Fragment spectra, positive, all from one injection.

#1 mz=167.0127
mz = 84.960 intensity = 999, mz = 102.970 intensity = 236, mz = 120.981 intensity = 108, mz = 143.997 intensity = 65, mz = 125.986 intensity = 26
Likely inorganic or metal-containing ion. Retention time: 0.6 min.

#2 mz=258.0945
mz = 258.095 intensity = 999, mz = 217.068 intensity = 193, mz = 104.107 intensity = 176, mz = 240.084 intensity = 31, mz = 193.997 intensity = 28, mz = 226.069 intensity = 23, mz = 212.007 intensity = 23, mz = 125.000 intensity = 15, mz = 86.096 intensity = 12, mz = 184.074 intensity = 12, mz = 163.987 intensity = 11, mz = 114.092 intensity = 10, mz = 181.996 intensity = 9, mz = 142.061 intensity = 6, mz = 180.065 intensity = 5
[M+Na]+ of C9H17NO6; a weak lead is Methyl 2-acetamido-2-deoxy-glucopyranoside, COC1OC(CO)C(O)C(O)C1NC(C)=O or something close to it. Likely class: Organooxygen compounds. This ion alone may not settle the call. Retention time: 0.7 min.
Annotated peaks: 86.096 C5H12N+ (C4H5NaO6 lost) | 104.107 C5H14NO+ (C4H3NaO5 lost) | 114.092 C6H12NO+ (C3H5NaO5 lost) | 217.068 C7H14NaO6+ (C2H3N lost) | 226.069 C8H13NNaO5+ (CH4O lost) | 240.084 C9H15NNaO5+ (H2O lost) | 258.095 C9H17NNaO6+ (precursor)

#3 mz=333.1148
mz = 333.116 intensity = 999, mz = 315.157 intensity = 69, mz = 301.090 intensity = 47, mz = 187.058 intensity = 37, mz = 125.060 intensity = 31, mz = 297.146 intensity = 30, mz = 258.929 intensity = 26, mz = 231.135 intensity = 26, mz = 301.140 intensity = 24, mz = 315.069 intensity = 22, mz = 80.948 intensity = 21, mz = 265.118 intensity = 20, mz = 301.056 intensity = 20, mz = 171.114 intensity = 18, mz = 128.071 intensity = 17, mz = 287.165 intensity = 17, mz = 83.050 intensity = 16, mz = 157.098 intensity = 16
Mass differences fit C6H10O4 to 187.058. Small ions: 128.071 C6H10NO2+, 125.060 C7H9O2+, 83.050 C5H7O+. No formula scored well. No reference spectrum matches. Retention time: 0.7 min.

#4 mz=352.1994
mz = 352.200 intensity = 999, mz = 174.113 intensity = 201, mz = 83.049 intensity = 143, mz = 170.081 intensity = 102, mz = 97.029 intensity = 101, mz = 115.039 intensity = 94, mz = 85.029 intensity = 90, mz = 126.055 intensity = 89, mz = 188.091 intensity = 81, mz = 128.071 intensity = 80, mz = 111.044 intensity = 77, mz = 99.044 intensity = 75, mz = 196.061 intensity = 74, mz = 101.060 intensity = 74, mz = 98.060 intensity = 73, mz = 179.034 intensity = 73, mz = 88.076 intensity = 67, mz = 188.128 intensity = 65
Small ions: 174.113 C8H16NO3+, 128.071 C6H10NO2+, 126.055 C6H8NO2+, 115.039 C5H7O3+, 111.044 C6H7O2+, 101.060 C5H9O2+, 99.044 C5H7O2+, 98.060 C5H8NO+, 97.029 C5H5O2+, 88.076 C4H10NO+, 85.029 C4H5O2+, 83.049 C5H7O+. No formula scored well. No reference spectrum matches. Retention time: 0.7 min.

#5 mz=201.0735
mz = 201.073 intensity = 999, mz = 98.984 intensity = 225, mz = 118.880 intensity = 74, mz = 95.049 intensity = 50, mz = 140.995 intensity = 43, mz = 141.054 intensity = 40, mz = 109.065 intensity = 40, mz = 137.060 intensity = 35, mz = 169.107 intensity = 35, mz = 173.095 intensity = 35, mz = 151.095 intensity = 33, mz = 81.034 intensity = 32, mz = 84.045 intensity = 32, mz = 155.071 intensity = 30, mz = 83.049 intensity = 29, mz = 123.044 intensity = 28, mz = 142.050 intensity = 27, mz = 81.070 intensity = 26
Tentative composition C7H14NaO5+. This spectrum alone may not be enough to confirm it. Retention time: 0.7 min.
Annotated peaks: 81.034 C5H5O+ (C2H9NaO4 lost) | 81.070 C6H9+ (CH5NaO5 lost) | 83.049 C5H7O+ (C2H7NaO4 lost) | 95.049 C6H7O+ (CH7NaO4 lost) | 109.065 C7H9O+ (H5NaO4 lost) | 123.044 C7H7O2+ (H7NaO3 lost) | 141.054 C7H9O3+ (H5NaO2 lost) | 201.073 C7H14NaO5+ (precursor)

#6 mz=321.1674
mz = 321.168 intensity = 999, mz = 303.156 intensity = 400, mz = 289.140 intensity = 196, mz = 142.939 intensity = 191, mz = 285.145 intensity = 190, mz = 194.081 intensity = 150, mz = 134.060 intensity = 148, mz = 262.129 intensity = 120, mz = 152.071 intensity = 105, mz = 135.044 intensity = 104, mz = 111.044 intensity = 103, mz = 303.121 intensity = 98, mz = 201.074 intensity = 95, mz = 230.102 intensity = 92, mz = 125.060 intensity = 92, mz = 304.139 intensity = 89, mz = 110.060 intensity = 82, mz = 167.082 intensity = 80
Tentative composition C16H26NaO5+. This spectrum alone may not be enough to confirm it. Retention time: 0.7 min.
Annotated peaks: 111.044 C6H7O2+ | 125.060 C7H9O2+ (C9H17NaO3 lost) | 135.044 C8H7O2+ (C8H19NaO3 lost) | 201.074 C7H14NaO5+ (C9H12 lost) | 289.140 C15H22NaO4+ (CH4O lost) | 303.156 C16H24NaO4+ (H2O lost) | 321.168 C16H26NaO5+ (precursor)

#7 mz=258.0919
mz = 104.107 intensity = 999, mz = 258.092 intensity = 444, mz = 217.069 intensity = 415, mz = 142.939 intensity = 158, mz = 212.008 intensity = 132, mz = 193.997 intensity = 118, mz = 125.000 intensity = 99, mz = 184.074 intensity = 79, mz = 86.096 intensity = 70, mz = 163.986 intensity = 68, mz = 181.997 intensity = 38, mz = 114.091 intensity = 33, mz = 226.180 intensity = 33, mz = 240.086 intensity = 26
Small ions: 104.107 C5H14NO+, 86.096 C5H12N+. Possible markers: 104.107 (choline). No formula scored well. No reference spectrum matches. Retention time: 0.7 min.

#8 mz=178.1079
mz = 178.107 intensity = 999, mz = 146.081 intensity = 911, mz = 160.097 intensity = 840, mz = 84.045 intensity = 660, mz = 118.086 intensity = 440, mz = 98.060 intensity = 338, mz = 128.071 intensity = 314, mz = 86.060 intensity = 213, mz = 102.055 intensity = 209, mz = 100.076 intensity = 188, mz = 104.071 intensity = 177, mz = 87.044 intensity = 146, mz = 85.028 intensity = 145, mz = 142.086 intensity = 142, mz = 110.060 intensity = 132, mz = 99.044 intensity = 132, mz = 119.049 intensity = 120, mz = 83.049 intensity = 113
C7H16NO4+; most likely C7H15NO4 as [M+H]+. No structure assigned. Retention time: 0.7 min.
Annotated peaks: 83.049 C5H7O+ (C2H9NO3 lost) | 84.045 C4H6NO+ (C3H10O3 lost) | 85.028 C4H5O2+ (C3H11NO2 lost) | 86.060 C4H8NO+ (C3H8O3 lost) | 87.044 C4H7O2+ (C3H9NO2 lost) | 98.060 C5H8NO+ (C2H8O3 lost) | 99.044 C5H7O2+ (C2H9NO2 lost) | 100.076 C5H10NO+ (C2H6O3 lost) | 102.055 C4H8NO2+ (C3H8O2 lost) | 104.071 C4H10NO2+ (C3H6O2 lost) | 110.060 C6H8NO+ (CH8O3 lost) | 118.086 C5H12NO2+ (C2H4O2 lost) | 128.071 C6H10NO2+ (CH6O2 lost) | 142.086 C7H12NO2+ (2 H2O lost) | 146.081 C6H12NO3+ (CH4O lost) | 160.097 C7H14NO3+ (H2O lost) | 178.107 C7H16NO4+ (precursor)

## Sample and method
Source given for the study: environmental samples
MS platform: Q Exactive
Run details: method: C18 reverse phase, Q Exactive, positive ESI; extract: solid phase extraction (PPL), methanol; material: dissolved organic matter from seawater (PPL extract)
Data set: Lab ETNP 2017 and 2018
Accession: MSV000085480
